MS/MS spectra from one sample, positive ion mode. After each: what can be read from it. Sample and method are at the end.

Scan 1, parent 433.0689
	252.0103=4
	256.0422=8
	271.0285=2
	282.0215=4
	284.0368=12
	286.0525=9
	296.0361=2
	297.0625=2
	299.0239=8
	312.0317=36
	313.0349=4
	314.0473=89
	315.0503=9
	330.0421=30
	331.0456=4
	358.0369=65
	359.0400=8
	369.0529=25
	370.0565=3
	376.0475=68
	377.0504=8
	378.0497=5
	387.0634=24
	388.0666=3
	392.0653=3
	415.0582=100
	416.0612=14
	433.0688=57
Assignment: Likely iron adduct ion: FeC18H21N2O7+. Elutes at 4.5 min.

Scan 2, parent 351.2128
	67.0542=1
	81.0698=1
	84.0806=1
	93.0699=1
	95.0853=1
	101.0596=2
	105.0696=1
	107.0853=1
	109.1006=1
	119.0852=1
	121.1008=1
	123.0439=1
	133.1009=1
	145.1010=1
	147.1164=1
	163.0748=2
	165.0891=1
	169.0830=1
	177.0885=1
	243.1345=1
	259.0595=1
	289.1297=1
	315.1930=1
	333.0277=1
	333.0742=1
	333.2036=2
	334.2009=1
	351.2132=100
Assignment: Losses from the precursor: H2O to 333.2036, 2 H2O to 315.1930. Small ions: 121.1008 C9H13+, 101.0596 C5H9O2+, 81.0698 C6H9+. Formula: undetermined. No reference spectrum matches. Elutes at 4.5 min.

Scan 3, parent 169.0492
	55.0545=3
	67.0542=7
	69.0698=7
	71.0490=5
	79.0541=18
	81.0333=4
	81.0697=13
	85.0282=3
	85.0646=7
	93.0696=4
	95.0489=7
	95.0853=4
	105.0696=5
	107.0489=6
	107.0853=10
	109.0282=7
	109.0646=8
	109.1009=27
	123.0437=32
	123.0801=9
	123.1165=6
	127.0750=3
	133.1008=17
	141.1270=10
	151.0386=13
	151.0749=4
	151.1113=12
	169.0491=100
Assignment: Losses from the precursor: H2O to 151.0386, CH2O2 to 123.0437, C2H4O2 to 109.0282, C2H2O3 to 95.0489. Likely formula C8H8O4 ([M+H]+, ion C8H9O4+). Elutes at 4.5 min.
Possible structures for C8H8O4 [M+H]+ (probability): Norcantharidin, O=C1OC(=O)C2C3CCC(O3)C12 13%; other 87%

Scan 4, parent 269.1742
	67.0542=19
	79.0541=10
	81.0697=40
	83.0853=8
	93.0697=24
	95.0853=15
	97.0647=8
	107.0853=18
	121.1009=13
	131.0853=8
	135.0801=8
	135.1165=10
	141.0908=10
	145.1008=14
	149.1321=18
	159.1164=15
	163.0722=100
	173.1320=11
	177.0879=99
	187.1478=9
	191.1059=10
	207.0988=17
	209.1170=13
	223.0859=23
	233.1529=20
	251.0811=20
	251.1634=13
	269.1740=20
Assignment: Losses from the precursor: H2O to 251.1634, 2 H2O to 233.1529. Tentative composition C15H25O4+. Elutes at 4.5 min.

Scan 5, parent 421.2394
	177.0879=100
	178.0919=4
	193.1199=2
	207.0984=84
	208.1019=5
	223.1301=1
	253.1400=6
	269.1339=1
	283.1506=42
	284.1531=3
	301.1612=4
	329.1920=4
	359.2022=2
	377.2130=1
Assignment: [M+H]+ of C16H32N6O7, probably COCOCN(COC)c1nc(N(COC)COC)nc(N(COC)COC)n1. Elutes at 4.5 min.
Possible structures for C16H32N6O7 [M+H]+ (probability): COCOCN(COC)c1nc(N(COC)COC)nc(N(COC)COC)n1 76%; other 24%

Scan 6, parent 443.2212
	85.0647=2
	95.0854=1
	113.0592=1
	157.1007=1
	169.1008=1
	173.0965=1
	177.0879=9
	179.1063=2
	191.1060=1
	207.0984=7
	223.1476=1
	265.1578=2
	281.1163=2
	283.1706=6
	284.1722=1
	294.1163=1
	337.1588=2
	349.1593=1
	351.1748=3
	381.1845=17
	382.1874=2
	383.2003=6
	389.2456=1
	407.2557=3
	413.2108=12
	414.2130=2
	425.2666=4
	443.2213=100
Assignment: Losses from the precursor: CH2O to 413.2108, C2H4O2 to 383.2003. Main product ions: 413.2108 C15H30N6NaO6+, 383.2003 C14H28N6NaO5+, 381.1845 C14H26N6NaO5+, 351.1748 C13H24N6NaO4+. Tentatively COCOCN(COC)c1nc(N(COC)COC)nc(N(COC)COC)n1 or a related isomer (C16H32N6O7, [M+Na]+). Elutes at 4.5 min.
Possible structures for C16H32N6O7 [M+Na]+ (probability): COCOCN(COC)c1nc(N(COC)COC)nc(N(COC)COC)n1 20%; COCN(COC)c1nc(N(COC)COC)nc(N(COC)COCCO)n1 (in silico) 4%; other 76%

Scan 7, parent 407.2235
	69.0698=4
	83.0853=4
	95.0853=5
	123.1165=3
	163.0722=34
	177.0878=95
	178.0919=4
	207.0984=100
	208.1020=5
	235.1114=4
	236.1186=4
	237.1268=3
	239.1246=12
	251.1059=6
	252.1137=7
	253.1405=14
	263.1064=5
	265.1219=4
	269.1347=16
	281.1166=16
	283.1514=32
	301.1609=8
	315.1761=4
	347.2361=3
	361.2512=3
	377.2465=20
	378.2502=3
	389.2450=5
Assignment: Fragment formulas: 207.0984 C8H11N6O+, 177.0878 C7H9N6+, 163.0722 C6H7N6+. Likely formula C15H30N6O7 ([M+H]+, ion C15H31N6O7+). Elutes at 4.5 min.
Possible structures for C15H30N6O7 [M+H]+ (probability): COCOCN(COC)c1nc(N(CO)COC)nc(N(COC)COC)n1 49%; other 51%

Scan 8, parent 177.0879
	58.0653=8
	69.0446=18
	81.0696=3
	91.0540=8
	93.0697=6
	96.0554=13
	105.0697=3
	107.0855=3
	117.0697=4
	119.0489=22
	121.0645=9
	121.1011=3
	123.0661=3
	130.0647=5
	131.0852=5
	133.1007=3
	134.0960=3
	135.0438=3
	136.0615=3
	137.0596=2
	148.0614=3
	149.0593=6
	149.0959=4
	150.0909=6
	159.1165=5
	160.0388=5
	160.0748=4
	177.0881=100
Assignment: Tentative composition C7H9N6+. A better scan would help confirm this. Elutes at 4.6 min.

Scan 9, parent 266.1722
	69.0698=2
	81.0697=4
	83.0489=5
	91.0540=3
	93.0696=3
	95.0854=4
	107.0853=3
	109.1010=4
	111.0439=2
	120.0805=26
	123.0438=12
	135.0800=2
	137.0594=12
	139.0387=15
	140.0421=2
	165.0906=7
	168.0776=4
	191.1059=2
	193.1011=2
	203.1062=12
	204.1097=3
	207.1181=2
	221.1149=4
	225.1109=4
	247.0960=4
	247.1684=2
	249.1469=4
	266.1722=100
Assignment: Losses from the precursor: NH3 to 249.1469, C2H7N to 221.1149. Tentatively N-Undecanoylglycine, CCCCCCCCCCC(=O)NCC(=O)O or a related isomer (C13H25NO3, [M+Na]+). Another ion of the same compound would help confirm this. Elutes at 4.6 min.

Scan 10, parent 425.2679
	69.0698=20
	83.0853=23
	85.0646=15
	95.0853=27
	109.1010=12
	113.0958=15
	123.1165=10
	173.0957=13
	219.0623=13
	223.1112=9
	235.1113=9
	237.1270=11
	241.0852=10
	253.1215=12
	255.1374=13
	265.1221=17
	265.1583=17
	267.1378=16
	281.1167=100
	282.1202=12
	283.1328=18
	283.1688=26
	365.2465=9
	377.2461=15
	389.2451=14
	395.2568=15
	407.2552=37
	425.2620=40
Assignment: Losses from the precursor: CH2O to 395.2568. Main product ions: 283.1688 C19H23O2+, 281.1167 C18H17O3+, 95.0853 C7H11+, 83.0853 C6H11+. Tentative composition C27H37O4+. Elutes at 4.6 min.

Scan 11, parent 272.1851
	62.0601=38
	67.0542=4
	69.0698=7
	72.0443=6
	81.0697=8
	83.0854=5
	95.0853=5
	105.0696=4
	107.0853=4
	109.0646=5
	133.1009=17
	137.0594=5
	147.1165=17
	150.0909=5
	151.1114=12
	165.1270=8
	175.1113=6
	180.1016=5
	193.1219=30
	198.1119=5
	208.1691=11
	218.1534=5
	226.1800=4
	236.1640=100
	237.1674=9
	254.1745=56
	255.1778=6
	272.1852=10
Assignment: Losses from the precursor: H2O to 254.1745, 2 H2O to 236.1640, CH2O2 + H2O to 208.1691. Fragment formulas: 254.1745 C14H24NO3+, 236.1640 C14H22NO2+, 193.1219 C12H17O2+, 147.1165 C11H15+, 133.1009 C10H13+, 62.0601 C2H8NO+. Tentatively the lipid NAE 12:2;O2 (C14H25NO4, [M+H]+). Elutes at 4.6 min.

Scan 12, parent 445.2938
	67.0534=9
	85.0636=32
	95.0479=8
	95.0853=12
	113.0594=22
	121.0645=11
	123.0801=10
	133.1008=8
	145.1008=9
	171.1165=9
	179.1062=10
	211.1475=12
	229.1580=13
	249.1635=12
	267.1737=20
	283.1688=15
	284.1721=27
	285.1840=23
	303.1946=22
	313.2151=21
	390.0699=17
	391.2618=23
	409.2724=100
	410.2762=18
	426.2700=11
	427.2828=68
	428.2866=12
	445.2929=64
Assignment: Losses from the precursor: H2O to 427.2828, 2 H2O to 409.2724, 3 H2O to 391.2618. Peaks explained: 427.2828 C27H39O4+, 409.2724 C27H37O3+, 391.2618 C27H35O2+, 285.1840 C19H25O2+, 113.0594 C6H9O2+, 85.0636 C5H9O+. Likely formula C27H40O5 ([M+H]+, ion C27H41O5+). Elutes at 4.6 min.

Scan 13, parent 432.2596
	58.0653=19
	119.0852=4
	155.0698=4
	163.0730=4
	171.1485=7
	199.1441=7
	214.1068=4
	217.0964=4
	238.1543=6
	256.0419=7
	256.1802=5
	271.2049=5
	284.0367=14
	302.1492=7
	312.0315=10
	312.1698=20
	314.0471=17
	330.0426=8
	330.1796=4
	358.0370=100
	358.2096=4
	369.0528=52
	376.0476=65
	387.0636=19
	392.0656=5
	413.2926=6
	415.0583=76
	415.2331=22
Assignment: Losses from the precursor: NH3 to 415.2331. Composition C22H34N5O4+; not identified further. A better scan would help confirm this. Much of the strong signal is not assigned to this ion. Elutes at 4.6 min.

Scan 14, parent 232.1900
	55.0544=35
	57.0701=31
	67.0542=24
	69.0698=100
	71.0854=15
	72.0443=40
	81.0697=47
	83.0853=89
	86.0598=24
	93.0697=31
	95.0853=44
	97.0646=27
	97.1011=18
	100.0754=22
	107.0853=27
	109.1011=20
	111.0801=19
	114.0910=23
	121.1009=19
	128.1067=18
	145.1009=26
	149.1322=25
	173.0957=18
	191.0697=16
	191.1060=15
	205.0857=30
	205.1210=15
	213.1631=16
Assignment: Fragment formulas: 95.0853 C7H11+, 83.0853 C6H11+, 81.0697 C6H9+, 72.0443 C3H6NO+, 69.0698 C5H9+, 55.0544 C4H7+. Likely formula C12H25NO3 ([M+H]+, ion C12H26NO3+). Elutes at 4.6 min.

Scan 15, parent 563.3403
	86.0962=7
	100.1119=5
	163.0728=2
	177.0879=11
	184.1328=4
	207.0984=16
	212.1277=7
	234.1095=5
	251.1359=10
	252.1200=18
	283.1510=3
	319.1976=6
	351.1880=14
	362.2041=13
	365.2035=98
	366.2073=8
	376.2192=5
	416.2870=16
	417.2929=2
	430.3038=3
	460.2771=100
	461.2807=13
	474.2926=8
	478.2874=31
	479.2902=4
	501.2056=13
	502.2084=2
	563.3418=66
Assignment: Fragments: 478.2874 C23H41N3NaO6+, 460.2771 C23H39N3NaO5+, 252.1200 C11H19NNaO4+. Likely formula C27H48N4O7 ([M+Na]+, ion C27H48N4NaO7+). Elutes at 4.6 min.

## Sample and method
Source: Alternaria
MS platform: Q Exactive
Time: 3 weeks
Extract: ethyl acetate
Method: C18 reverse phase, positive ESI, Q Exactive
Material: fungal culture extract
Title: Chemical and Genetic Fungal Diversity
